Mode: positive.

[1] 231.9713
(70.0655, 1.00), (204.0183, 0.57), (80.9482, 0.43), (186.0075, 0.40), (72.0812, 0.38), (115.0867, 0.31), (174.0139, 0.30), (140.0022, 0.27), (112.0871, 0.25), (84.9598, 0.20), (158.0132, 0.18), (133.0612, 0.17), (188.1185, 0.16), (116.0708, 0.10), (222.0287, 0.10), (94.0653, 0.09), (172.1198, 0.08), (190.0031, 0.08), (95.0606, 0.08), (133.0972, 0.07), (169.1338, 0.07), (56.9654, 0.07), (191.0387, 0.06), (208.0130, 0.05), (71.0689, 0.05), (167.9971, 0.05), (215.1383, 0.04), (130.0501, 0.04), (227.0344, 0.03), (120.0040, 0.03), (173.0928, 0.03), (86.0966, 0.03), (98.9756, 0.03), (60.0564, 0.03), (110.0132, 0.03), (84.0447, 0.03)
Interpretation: No confident formula. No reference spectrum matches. Eluted at 0.2 min.

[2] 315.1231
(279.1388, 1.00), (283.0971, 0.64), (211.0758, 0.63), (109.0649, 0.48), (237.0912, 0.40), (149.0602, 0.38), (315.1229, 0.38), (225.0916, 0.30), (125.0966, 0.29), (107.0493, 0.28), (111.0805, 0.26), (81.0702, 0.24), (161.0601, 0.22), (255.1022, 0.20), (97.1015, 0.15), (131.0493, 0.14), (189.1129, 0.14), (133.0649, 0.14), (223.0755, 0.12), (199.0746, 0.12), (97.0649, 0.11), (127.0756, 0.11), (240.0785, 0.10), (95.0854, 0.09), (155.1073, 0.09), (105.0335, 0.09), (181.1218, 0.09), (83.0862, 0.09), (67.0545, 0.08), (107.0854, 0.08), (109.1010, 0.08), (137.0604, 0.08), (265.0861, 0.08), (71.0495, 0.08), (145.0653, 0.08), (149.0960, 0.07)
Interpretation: Ion C18H19O5+, likely [M+H]+ of C18H18O5; structure open. (p = 0.84). Eluted at 3.2 min.
Annotated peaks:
67.0545: C5H7+
71.0495: C4H7O+
81.0702: C6H9+
83.0862: C6H11+
95.0854: C7H11+
97.0649: C6H9O+
97.1015: C7H13+
105.0335: C7H5O+
107.0493: C7H7O+
107.0854: C8H11+
109.0649: C7H9O+
109.1010: C8H13+
111.0805: C7H11O+
125.0966: C8H13O+
127.0756: C7H11O2+
131.0493: C9H7O+
133.0649: C9H9O+
137.0604: C8H9O2+
145.0653: C10H9O+
149.0602: C9H9O2+
149.0960: C10H13O+
161.0601: C10H9O2+
211.0758: C14H11O2+
223.0755: C15H11O2+ (C3H8O3 lost)
225.0916: C15H13O2+ (C3H6O3 lost)
237.0912: C16H13O2+ (C2H6O3 lost)
255.1022: C16H15O3+ (C2H4O2 lost)
265.0861: C17H13O3+ (CH6O2 lost)
283.0971: C17H15O4+ (CH4O lost)
315.1229: C18H19O5+ precursor
Ranked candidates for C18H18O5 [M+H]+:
COC1C(=O)OC(Cc2ccc(O)cc2)C1c1ccc(O)cc1: 0.06
COCOc1ccc2c(c1)OCC1c3ccc(OC)cc3OC21: 0.05
Oc1ccc(C(OC(c2ccc(O)cc2)C2CO2)C2CO2)cc1: 0.04
something else: 0.85

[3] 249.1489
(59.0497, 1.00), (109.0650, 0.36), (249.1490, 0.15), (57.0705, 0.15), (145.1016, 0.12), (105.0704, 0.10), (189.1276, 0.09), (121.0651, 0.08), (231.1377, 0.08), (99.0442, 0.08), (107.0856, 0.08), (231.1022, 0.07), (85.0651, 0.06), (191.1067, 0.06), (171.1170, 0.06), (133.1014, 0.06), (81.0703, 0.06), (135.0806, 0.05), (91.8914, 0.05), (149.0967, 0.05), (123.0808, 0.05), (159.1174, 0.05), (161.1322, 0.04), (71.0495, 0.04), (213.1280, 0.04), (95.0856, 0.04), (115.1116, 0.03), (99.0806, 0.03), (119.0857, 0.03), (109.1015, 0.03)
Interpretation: Ion C15H21O3+, likely [M+H]+ of C15H20O3; structure open. (p = 0.84). Eluted at 4.0 min.
Annotated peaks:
57.0705: C4H9+
59.0497: C3H7O+
81.0703: C6H9+
85.0651: C5H9O+
99.0442: C5H7O2+
105.0704: C8H9+
107.0856: C8H11+
109.0650: C7H9O+
121.0651: C8H9O+
123.0808: C8H11O+
133.1014: C10H13+
135.0806: C9H11O+
145.1016: C11H13+
149.0967: C10H13O+
159.1174: C12H15+ (C3H6O3 lost)
171.1170: C13H15+ (C2H6O3 lost)
189.1276: C13H17O+ (C2H4O2 lost)
191.1067: C12H15O2+ (C3H6O lost)
231.1377: C15H19O2+ (H2O lost)
249.1490: C15H21O3+ precursor

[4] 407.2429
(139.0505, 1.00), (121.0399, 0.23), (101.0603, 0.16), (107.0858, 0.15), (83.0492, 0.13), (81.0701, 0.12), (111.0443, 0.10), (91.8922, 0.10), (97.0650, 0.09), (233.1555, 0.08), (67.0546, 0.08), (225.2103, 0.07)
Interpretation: Small ions: 139.0505 C6H7N2O2+, 111.0443 C6H7O2+, 107.0858 C8H11+, 101.0603 C5H9O2+, 97.0650 C6H9O+, 83.0492 C5H7O+, 81.0701 C6H9+, 67.0546 C5H7+. No confident formula. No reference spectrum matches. Eluted at 4.1 min.

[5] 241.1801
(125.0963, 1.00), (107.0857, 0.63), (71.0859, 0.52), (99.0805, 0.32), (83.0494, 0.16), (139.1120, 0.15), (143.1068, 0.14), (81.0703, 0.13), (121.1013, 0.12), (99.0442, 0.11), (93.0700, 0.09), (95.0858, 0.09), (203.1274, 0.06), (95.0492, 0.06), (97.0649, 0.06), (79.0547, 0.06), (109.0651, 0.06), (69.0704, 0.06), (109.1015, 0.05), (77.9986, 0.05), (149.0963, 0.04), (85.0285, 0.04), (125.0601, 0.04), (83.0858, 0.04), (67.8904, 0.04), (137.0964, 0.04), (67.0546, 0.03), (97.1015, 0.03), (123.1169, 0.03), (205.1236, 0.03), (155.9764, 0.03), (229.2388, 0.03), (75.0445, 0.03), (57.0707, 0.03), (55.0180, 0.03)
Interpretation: Ion C14H25O3+, likely [M+H]+ of C14H24O3; structure open. (p = 0.78). Eluted at 4.1 min.
Annotated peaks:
69.0704: C5H9+
71.0859: C5H11+
79.0547: C6H7+
81.0703: C6H9+
83.0494: C5H7O+
85.0285: C4H5O2+
93.0700: C7H9+
95.0492: C6H7O+
95.0858: C7H11+
97.0649: C6H9O+
99.0442: C5H7O2+
99.0805: C6H11O+
107.0857: C8H11+
109.0651: C7H9O+
109.1015: C8H13+
121.1013: C9H13+
125.0963: C8H13O+
139.1120: C9H15O+
143.1068: C8H15O2+ (C6H10O lost)

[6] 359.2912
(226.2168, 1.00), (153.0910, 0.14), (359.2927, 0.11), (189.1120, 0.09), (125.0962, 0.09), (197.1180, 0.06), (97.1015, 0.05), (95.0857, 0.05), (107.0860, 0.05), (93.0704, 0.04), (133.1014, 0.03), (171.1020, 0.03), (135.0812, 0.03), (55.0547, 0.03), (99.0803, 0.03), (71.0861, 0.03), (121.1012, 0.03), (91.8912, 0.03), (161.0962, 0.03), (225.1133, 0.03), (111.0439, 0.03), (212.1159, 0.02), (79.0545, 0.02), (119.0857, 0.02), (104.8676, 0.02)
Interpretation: Ion C19H39N2O4+, likely [M+H]+ of C19H38N2O4; structure open. (p = 0.78). Eluted at 4.4 min.
Annotated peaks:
95.0857: C7H11+
97.1015: C7H13+
107.0860: C8H11+
125.0962: C8H13O+
153.0910: C9H13O2+
189.1120: C9H17O4+
197.1180: C11H17O3+
226.2168: C14H28NO+
359.2927: C19H39N2O4+ precursor

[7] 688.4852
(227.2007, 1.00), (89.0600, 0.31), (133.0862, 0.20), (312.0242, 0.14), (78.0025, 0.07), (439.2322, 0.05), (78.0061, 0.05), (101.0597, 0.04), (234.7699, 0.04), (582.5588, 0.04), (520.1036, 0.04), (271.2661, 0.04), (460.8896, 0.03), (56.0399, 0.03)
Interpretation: Small ions: 133.0862 C6H13O3+, 89.0600 C4H9O2+. No confident formula. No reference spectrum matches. Eluted at 5.3 min.

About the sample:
Organism: Homo sapiens
Mass spectrometer: Q Exactive
Study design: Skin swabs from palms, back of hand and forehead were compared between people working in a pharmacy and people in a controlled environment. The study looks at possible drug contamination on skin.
This injection: material: skin swab
Study: Pharm vs Control Skin study
